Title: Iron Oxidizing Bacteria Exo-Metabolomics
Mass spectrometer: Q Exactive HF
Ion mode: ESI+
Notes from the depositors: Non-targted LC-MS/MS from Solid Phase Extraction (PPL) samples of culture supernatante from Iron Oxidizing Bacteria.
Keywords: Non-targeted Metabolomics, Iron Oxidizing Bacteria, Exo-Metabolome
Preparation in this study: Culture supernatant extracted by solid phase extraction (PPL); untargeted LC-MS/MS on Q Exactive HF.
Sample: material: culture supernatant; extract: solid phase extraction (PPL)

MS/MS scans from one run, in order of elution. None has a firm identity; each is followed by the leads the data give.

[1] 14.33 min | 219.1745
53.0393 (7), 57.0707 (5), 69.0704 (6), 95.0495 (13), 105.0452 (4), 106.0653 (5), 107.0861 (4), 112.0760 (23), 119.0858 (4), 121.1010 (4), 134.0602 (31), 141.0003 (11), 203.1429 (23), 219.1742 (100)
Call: Ion formula probably C15H23O+.

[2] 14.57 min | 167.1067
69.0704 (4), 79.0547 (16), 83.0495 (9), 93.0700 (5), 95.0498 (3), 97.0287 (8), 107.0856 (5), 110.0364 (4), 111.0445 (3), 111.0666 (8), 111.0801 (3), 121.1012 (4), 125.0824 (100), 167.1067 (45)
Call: Ion formula C10H15O2+; adduct and structure open. Much of the strong signal is not assigned to this ion.

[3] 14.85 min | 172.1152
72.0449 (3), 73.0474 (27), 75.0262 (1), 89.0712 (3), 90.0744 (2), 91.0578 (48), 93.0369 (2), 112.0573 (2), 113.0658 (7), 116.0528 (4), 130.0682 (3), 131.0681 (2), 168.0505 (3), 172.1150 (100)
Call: Low-mass fragments fit 89.0712 C3H9N2O+. No confident formula. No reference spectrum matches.

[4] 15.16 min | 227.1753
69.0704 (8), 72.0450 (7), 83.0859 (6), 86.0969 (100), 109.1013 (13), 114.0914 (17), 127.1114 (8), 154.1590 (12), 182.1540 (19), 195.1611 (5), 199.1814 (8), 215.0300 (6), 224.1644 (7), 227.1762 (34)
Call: [M+H]+ of C12H22N2O2; a weak lead is Cyclo(L-leucyl-leucyl), CC(C)CC1NC(=O)C(CC(C)C)NC1=O or something close to it. Class: Carboxylic acids and derivatives. (p = 0.52).
Possible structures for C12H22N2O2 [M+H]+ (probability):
Cyclo(L-leucyl-leucyl), CC(C)CC1NC(=O)C(CC(C)C)NC1=O (31%)
Cyclo-(Leu-Ile), CCC(C)C1N=C(O)C(CC(C)C)N=C1O (4%)
not listed (65%)
Assigned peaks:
227.1762 C12H23N2O2+ precursor
199.1814 C11H23N2O+ loss of CO
182.1540 C11H20NO+ loss of CH3NO
154.1590 C10H20N+ loss of C2H3NO2
127.1114 C8H15O+ loss of C4H8N2O
114.0914 C6H12NO+ loss of C6H11NO
109.1013 C8H13+ loss of C4H10N2O2
86.0969 C5H12N+ loss of C7H11NO2
83.0859 C6H11+ loss of C6H12N2O2
72.0450 C3H6NO+ loss of C9H17NO
69.0704 C5H9+ loss of C7H14N2O2

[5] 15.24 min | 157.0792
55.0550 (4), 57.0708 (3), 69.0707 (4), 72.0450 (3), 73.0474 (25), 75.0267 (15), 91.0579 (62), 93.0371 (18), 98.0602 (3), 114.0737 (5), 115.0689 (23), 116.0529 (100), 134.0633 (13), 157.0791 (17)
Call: Losses from the precursor: C2H2O to 115.0689. Ranked ion formulas (unconfirmed): C7H13N2S+, score 0.27. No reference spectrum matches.

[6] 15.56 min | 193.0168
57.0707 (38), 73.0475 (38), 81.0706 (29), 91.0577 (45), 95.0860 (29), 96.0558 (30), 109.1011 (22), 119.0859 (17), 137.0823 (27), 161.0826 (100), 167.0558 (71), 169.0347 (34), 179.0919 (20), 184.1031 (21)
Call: Likely magnesium adduct ion: MgC8H9O2S+. (p = 0.93)

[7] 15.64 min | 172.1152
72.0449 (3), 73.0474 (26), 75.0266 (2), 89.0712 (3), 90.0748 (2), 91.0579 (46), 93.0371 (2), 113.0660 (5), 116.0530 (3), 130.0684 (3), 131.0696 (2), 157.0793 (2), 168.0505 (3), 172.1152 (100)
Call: Low-mass fragments fit 89.0712 C3H9N2O+. No confident formula. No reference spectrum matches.

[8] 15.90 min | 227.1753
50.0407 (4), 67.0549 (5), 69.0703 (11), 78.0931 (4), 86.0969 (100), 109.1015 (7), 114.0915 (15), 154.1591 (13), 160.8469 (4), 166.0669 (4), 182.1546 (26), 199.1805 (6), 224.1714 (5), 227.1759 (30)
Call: [M+H]+ of C12H22N2O2; a weak lead is Cyclo(L-leucyl-leucyl), CC(C)CC1NC(=O)C(CC(C)C)NC1=O or something close to it. Class: Carboxylic acids and derivatives. (p = 0.52).
Possible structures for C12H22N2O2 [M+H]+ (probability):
Cyclo(L-leucyl-leucyl), CC(C)CC1NC(=O)C(CC(C)C)NC1=O (31%)
Cyclo-(Leu-Ile), CCC(C)C1N=C(O)C(CC(C)C)N=C1O (4%)
not listed (65%)
Assigned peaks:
227.1759 C12H23N2O2+ precursor
199.1805 C11H23N2O+ loss of CO
182.1546 C11H20NO+ loss of CH3NO
154.1591 C10H20N+ loss of C2H3NO2
114.0915 C6H12NO+ loss of C6H11NO
109.1015 C8H13+ loss of C4H10N2O2
86.0969 C5H12N+ loss of C7H11NO2
69.0703 C5H9+ loss of C7H14N2O2
67.0549 C5H7+ loss of C7H16N2O2
